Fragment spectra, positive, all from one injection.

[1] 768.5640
**+++ [>25%]** 184.0729 [C5H15NO4P+]
**++ [5-25%]** 185.0772; 768.5530
**+ [<5%]** 85.1015; 86.0960; 237.1072; 380.7635; 427.7230; 496.0355; 542.4870; 608.3037; 641.7159; 686.9455; 749.3419
Best ion formula, uncertain: C42H79N3O7P+. Estimated probability 0.59. RT 10.0 min.

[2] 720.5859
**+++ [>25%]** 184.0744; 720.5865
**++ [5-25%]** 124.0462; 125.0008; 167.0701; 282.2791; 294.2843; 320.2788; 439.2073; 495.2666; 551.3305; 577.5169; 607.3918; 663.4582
Best ion formula, uncertain: C40H83NO7P+. This scan alone may not settle the call. RT 13.0 min.

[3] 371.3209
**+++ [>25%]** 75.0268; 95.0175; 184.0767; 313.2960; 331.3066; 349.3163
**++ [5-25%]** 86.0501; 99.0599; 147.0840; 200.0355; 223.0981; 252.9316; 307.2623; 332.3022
Not annotated. RT 11.2 min.

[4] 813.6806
**+++ [>25%]** 184.0737 [C5H15NO4P+]
**++ [5-25%]** 86.0981; 125.0014; 185.0772; 810.5983; 811.6635
**+ [<5%]** 139.0050; 146.9838; 186.0750; 273.8888; 558.6631; 698.8926; 793.3212; 813.6844 [C47H94N2O6P+ precursor]
Probably SM 42:2;O2, C47H93N2O6P, as [M+H]+. This scan alone may not settle the call. Estimated probability 0.87. RT 9.2 min.

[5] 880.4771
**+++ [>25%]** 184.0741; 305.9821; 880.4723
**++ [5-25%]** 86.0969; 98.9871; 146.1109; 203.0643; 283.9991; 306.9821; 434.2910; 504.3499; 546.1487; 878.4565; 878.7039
No annotation. RT 13.0 min.

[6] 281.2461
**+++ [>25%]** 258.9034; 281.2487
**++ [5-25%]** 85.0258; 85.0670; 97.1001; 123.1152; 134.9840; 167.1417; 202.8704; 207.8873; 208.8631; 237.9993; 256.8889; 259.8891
Ion formula C18H33O2+; adduct and structure open. This scan alone may not settle the call. Some main peaks are unassigned, so the spectrum may be mixed. RT 10.6 min.

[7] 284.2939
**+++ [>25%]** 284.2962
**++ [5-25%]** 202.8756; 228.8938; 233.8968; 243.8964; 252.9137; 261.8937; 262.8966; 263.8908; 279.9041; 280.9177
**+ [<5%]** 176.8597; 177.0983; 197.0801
Best ion formula, uncertain: C18H38NO+. RT 10.7 min.

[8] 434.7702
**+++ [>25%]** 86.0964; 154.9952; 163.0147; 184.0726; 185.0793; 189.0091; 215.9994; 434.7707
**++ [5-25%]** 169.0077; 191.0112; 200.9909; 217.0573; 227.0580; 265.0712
No annotation. RT 11.2 min.

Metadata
Mass spectrometer: maXis 4G
Run type: blank
Project: Nobel twin study blood plasma
